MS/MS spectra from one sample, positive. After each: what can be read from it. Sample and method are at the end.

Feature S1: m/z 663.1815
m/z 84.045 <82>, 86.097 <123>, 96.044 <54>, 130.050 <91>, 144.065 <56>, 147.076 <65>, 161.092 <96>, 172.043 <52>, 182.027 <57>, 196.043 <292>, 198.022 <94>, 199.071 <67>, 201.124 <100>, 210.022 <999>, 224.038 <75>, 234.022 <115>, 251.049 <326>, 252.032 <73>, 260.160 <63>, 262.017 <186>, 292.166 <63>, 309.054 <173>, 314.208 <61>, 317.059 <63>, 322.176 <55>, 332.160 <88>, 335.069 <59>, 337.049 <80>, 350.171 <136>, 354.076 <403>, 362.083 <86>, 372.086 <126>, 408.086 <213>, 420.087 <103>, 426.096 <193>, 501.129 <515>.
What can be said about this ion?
Ion formula probably C25H35N4O15S+. (p = 0.81). RT 112 s.
Assigned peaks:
- 84.045 = C4H6NO+
- 86.097 = C5H12N+
- 96.044 = C5H6NO+
- 130.050 = C5H8NO3+
- 144.065 = C6H10NO3+
- 147.076 = C5H11N2O3+
- 161.092 = C6H13N2O3+
- 172.043 = C7H10NO2S+
- 182.027 = C8H8NO2S+
- 196.043 = C9H10NO2S+
- 198.022 = C8H8NO3S+
- 199.071 = C8H11N2O4+
- 201.124 = C9H17N2O3+
- 210.022 = C9H8NO3S+
- 224.038 = C10H10NO3S+
- 234.022 = C11H8NO3S+
- 260.160 = C11H22N3O4+
- 292.166 = C15H22N3O3+
- 314.208 = C15H28N3O4+
- 322.176 = C16H24N3O4+
- 332.160 = C17H22N3O4+
- 350.171 = C17H24N3O5+
- 408.086 = C17H18N3O7S+
- 426.096 = C17H20N3O8S+
- 501.129 = C19H25N4O10S+

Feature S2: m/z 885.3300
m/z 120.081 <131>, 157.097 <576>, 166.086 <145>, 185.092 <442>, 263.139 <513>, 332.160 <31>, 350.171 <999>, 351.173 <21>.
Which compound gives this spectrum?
Low-mass fragments fit 157.097 C7H13N2O2+, 120.081 C8H10N+. RT 113 s.

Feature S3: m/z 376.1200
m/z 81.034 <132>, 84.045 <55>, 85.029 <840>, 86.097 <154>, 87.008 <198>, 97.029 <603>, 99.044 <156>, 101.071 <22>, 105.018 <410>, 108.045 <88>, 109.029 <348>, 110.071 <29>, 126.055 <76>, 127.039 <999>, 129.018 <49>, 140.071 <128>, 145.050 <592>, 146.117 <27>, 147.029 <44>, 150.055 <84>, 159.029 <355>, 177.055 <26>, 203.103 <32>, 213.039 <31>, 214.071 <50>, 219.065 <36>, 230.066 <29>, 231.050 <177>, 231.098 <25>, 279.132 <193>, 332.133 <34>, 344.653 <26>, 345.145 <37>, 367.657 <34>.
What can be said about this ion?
Low-mass fragments fit 140.071 C7H10NO2+, 109.029 C6H5O2+, 108.045 C6H6NO+, 105.018 C3H5O4+, 99.044 C5H7O2+, 97.029 C5H5O2+, 87.008 C3H3O3+, 86.097 C5H12N+, 85.029 C4H5O2+, 84.045 C4H6NO+, 81.034 C5H5O+. Commonly read as 86.097 (leucine or isoleucine immonium), though other structures fit. RT 127 s.

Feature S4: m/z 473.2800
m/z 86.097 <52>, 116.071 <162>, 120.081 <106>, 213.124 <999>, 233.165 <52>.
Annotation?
Ranked ion formulas (unconfirmed): C30H37N2O3+ (score 0.54, explains 100%). The first would be C30H36N2O3 as [M+H]+. If C30H37N2O3+: fragment formulas: 233.165 C14H21N2O+, 213.124 C10H17N2O3+, 120.081 C8H10N+, 116.071 C5H10NO2+, 86.097 C5H12N+. RT 136 s.

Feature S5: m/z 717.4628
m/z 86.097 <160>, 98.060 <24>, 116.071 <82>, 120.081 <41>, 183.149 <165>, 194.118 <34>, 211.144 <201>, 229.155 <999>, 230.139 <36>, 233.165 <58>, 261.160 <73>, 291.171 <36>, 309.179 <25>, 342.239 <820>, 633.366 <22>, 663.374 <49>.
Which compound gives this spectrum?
Low-mass fragments fit 116.071 C5H10NO2+, 86.097 C5H12N+. Commonly read as 86.097 (leucine or isoleucine immonium), though other structures fit. RT 138 s.

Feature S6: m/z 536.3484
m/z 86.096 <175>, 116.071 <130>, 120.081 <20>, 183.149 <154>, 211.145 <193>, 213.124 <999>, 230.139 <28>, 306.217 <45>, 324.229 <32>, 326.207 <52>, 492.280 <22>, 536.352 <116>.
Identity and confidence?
Ranked ion formulas (unconfirmed): C32H46N3O4+ (score 0.17, explains 89%). Low-mass fragments fit 116.071 C5H10NO2+, 86.096 C5H12N+. Commonly read as 86.096 (leucine or isoleucine immonium), though other structures fit. RT 145 s.

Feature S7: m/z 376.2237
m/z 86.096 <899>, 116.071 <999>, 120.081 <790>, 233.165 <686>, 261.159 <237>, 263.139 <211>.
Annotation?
Tentatively Leu-Phe-Pro, CC(C)CC(N)C(=O)NC(Cc1ccccc1)C(=O)N1CCCC1C(=O)O or a related isomer (C20H29N3O4, [M+H]+). (p = 0.52). RT 147 s.
Assigned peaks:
- 86.096 = C5H12N+
- 116.071 = C5H10NO2+
- 120.081 = C8H10N+
- 233.165 = C14H21N2O+
- 261.159 = C15H21N2O2+
- 263.139 = C14H19N2O3+
Chance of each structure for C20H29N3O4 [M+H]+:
- Leu-Phe-Pro, CC(C)CC(N)C(=O)NC(Cc1ccccc1)C(=O)N1CCCC1C(=O)O: 25%
- Ile-Phe-Pro, CCC(C)C(N)C(=O)NC(Cc1ccccc1)C(=O)N1CCCC1C(=O)O: 9%
- Phe-Leu-Pro, CC(C)CC(NC(=O)C(N)Cc1ccccc1)C(=O)N1CCCC1C(=O)O: 4%
- Phe-Ile-Pro, CCC(C)C(NC(=O)C(N)Cc1ccccc1)C(=O)N1CCCC1C(=O)O: 4%
- other: 58%

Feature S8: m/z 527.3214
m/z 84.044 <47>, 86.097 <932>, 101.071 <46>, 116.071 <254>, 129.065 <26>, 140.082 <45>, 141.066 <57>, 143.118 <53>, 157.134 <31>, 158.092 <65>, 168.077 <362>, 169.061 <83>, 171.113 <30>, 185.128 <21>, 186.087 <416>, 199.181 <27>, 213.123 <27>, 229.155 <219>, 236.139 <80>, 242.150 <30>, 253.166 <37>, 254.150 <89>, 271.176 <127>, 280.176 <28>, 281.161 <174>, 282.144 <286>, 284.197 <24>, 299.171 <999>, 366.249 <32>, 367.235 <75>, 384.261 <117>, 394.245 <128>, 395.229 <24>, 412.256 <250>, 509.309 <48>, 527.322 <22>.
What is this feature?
Likely formula C24H42N6O7 ([M+H]+, ion C24H43N6O7+). (p = 0.87). RT 149 s.
Assigned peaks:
- 84.044 = C4H6NO+
- 86.097 = C5H12N+
- 101.071 = C4H9N2O+
- 116.071 = C5H10NO2+
- 140.082 = C6H10N3O+
- 141.066 = C6H9N2O2+
- 143.118 = C7H15N2O+
- 158.092 = C6H12N3O2+
- 168.077 = C7H10N3O2+
- 169.061 = C7H9N2O3+
- 186.087 = C7H12N3O3+
- 229.155 = C11H21N2O3+
- 236.139 = C12H18N3O2+
- 254.150 = C12H20N3O3+
- 271.176 = C12H23N4O3+
- 282.144 = C13H20N3O4+
- 299.171 = C13H23N4O4+
- 367.235 = C18H31N4O4+
- 384.261 = C18H34N5O4+
- 394.245 = C19H32N5O4+
- 412.256 = C19H34N5O5+
- 509.309 = C24H41N6O6+ (H2O lost)
- 527.322 = C24H43N6O7+ (precursor)

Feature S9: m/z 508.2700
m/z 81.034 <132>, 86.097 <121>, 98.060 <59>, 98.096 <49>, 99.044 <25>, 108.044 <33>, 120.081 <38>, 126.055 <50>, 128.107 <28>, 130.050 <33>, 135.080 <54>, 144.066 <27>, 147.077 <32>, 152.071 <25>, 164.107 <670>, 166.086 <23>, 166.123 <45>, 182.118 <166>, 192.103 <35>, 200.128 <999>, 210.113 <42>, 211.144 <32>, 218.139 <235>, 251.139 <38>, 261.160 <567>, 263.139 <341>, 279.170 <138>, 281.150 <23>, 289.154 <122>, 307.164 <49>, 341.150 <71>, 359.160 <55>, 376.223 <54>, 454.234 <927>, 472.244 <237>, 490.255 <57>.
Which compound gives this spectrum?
Low-mass fragments fit 164.107 C10H14NO+, 86.097 C5H12N+, 81.034 C5H5O+. RT 154 s.

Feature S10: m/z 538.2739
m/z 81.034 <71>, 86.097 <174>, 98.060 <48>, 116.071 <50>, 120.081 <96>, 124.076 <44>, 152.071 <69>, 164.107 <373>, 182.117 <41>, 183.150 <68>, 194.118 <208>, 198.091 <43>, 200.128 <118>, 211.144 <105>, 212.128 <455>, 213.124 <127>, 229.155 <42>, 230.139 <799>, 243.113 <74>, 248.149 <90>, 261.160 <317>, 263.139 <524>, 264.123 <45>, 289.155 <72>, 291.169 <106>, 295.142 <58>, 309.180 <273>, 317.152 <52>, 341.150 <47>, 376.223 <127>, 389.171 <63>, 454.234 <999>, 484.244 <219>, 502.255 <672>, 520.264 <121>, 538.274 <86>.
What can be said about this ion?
Likely formula C26H39N3O9 ([M+H]+, ion C26H40N3O9+). (p = 0.87). RT 156 s.
Assigned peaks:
- 81.034 = C5H5O+
- 86.097 = C5H12N+
- 98.060 = C5H8NO+
- 116.071 = C5H10NO2+
- 120.081 = C8H10N+
- 124.076 = C7H10NO+
- 152.071 = C8H10NO2+
- 164.107 = C10H14NO+
- 182.117 = C10H16NO2+
- 183.150 = C10H19N2O+
- 194.118 = C11H16NO2+
- 198.091 = C13H12NO+
- 200.128 = C10H18NO3+
- 211.144 = C11H19N2O2+
- 212.128 = C11H18NO3+
- 213.124 = C10H17N2O3+
- 229.155 = C11H21N2O3+
- 230.139 = C11H20NO4+
- 243.113 = C14H15N2O2+
- 248.149 = C11H22NO5+
- 261.160 = C15H21N2O2+
- 263.139 = C14H19N2O3+
- 264.123 = C14H18NO4+
- 289.155 = C16H21N2O3+
- 291.169 = C16H23N2O3+
- 309.180 = C16H25N2O4+
- 376.223 = C20H30N3O4+
- 389.171 = C20H25N2O6+
- 454.234 = C25H32N3O5+ (CH8O4 lost)
- 484.244 = C26H34N3O6+ (3 H2O lost)
- 502.255 = C26H36N3O7+ (2 H2O lost)
- 520.264 = C26H38N3O8+ (H2O lost)
- 538.274 = C26H40N3O9+ (precursor)
Chance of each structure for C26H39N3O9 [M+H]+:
- CC(C)CC(NCC(=O)C(O)C(O)C(O)CO)C(=O)N1CCCC1C(=O)NC(Cc1ccccc1)C(=O)O (in silico): 11%
- CCC(C)C(NCC(=O)C(O)C(O)C(O)CO)C(=O)N1CCCC1C(=O)NC(Cc1ccccc1)C(=O)O (in silico): 5%
- other: 84%

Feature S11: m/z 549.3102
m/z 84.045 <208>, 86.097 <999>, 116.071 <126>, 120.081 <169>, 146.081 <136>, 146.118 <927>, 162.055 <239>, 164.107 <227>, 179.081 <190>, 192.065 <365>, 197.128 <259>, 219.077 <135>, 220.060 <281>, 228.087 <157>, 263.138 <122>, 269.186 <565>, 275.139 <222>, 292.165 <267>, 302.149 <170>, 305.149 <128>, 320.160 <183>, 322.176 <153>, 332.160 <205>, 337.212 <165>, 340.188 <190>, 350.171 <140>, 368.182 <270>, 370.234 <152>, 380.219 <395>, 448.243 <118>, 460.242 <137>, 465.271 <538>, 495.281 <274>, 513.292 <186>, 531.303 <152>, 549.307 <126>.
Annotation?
Ranked ion formulas (unconfirmed): C28H45N4O5S+ (score 0.23, explains 94%). Low-mass fragments fit 164.107 C10H14NO+, 146.118 C7H16NO2+, 146.081 C6H12NO3+, 120.081 C8H10N+, 116.071 C5H10NO2+, 86.097 C5H12N+, 84.045 C4H6NO+. Commonly read as 120.081 (phenylalanine immonium), 86.097 (leucine or isoleucine immonium), 84.045 (glutamate or glutamine fragment), though other structures fit. RT 156 s.

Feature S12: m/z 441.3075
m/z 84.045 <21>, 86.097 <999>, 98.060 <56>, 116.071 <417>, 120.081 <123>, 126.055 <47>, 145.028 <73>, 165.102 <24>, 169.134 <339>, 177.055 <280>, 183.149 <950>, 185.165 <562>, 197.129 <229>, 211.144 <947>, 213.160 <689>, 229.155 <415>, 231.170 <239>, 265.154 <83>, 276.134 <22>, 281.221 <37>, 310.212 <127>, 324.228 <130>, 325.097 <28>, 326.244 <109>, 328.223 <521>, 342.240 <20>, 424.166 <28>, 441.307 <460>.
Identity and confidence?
Likely formula C22H40N4O5 ([M+H]+, ion C22H41N4O5+). This scan alone may not settle the call. (p = 0.91). RT 158 s.
Assigned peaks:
- 86.097 = C5H12N+
- 98.060 = C5H8NO+
- 116.071 = C5H10NO2+
- 120.081 = C8H10N+
- 126.055 = C6H8NO2+
- 145.028 = C9H5O2+
- 169.134 = C9H17N2O+
- 177.055 = C10H9O3+
- 183.149 = C10H19N2O+
- 185.165 = C10H21N2O+
- 197.129 = C10H17N2O2+
- 211.144 = C11H19N2O2+
- 213.160 = C11H21N2O2+
- 229.155 = C11H21N2O3+
- 231.170 = C11H23N2O3+
- 265.154 = C14H21N2O3+
- 310.212 = C16H28N3O3+
- 324.228 = C17H30N3O3+
- 326.244 = C17H32N3O3+
- 328.223 = C16H30N3O4+
- 441.307 = C22H41N4O5+ (precursor)

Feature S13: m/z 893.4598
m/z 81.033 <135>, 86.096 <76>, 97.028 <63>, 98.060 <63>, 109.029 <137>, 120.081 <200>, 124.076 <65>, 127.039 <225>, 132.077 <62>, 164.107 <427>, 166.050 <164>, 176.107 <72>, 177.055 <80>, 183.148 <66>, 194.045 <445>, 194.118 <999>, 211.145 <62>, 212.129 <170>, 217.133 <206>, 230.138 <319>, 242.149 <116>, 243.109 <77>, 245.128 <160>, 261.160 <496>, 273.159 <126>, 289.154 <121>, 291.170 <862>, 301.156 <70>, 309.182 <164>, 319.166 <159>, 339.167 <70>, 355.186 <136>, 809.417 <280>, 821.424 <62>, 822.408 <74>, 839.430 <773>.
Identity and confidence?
Mass differences fit 3 H2O to 839.430. Low-mass fragments fit 127.039 C6H7O3+, 124.076 C7H10NO+, 120.081 C8H10N+, 109.029 C6H5O2+, 98.060 C5H8NO+, 97.028 C5H5O2+, 86.096 C5H12N+. Commonly read as 120.081 (phenylalanine immonium), though other structures fit. RT 163 s.

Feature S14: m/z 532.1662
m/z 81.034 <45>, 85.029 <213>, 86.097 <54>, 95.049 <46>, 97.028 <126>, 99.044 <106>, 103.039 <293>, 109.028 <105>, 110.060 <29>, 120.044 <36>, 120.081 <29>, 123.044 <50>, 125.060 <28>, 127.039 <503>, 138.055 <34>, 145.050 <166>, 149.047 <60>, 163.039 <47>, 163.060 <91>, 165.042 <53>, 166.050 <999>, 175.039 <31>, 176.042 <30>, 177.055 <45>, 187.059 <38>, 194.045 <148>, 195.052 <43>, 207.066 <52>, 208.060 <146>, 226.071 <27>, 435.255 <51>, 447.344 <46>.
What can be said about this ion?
Likely formula C22H29NO14 ([M+H]+, ion C22H30NO14+). (p = 0.85). RT 164 s.
Assigned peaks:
- 81.034 = C5H5O+
- 85.029 = C4H5O2+
- 86.097 = C5H12N+
- 95.049 = C6H7O+
- 97.028 = C5H5O2+
- 99.044 = C5H7O2+
- 103.039 = C4H7O3+
- 109.028 = C6H5O2+
- 123.044 = C7H7O2+
- 127.039 = C6H7O3+
- 145.050 = C6H9O4+
- 163.039 = C9H7O3+
- 163.060 = C6H11O5+
- 166.050 = C8H8NO3+
- 177.055 = C10H9O3+
- 194.045 = C9H8NO4+
- 207.066 = C11H11O4+
- 208.060 = C10H10NO4+

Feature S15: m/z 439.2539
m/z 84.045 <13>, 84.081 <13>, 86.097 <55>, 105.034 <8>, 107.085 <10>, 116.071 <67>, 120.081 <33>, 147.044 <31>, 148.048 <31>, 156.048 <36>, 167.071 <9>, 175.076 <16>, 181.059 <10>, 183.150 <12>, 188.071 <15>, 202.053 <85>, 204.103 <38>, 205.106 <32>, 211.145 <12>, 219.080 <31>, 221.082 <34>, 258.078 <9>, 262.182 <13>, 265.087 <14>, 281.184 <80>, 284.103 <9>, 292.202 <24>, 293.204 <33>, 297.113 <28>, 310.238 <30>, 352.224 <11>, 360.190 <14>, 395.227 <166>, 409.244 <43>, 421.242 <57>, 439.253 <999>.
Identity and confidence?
Mass differences fit H2O to 421.242, CH2O to 409.244. Low-mass fragments fit 120.081 C8H10N+, 116.071 C5H10NO2+, 107.085 C8H11+, 86.097 C5H12N+, 84.081 C5H10N+, 84.045 C4H6NO+. Commonly read as 120.081 (phenylalanine immonium), 86.097 (leucine or isoleucine immonium), though other structures fit. RT 166 s.

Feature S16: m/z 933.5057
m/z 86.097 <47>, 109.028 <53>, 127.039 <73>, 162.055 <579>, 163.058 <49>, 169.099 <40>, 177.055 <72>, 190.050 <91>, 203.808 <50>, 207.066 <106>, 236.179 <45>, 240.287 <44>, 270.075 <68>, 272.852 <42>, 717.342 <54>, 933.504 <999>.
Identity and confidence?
Low-mass fragments fit 127.039 C6H7O3+, 86.097 C5H12N+. RT 169 s.

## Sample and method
Organism: Zea mays, Bacillus subtilis
Acquired on: Q-Exactive
Preparation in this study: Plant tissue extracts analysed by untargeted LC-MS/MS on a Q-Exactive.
Material: seed
Time: time point T4
Study: Corn Time Laps II
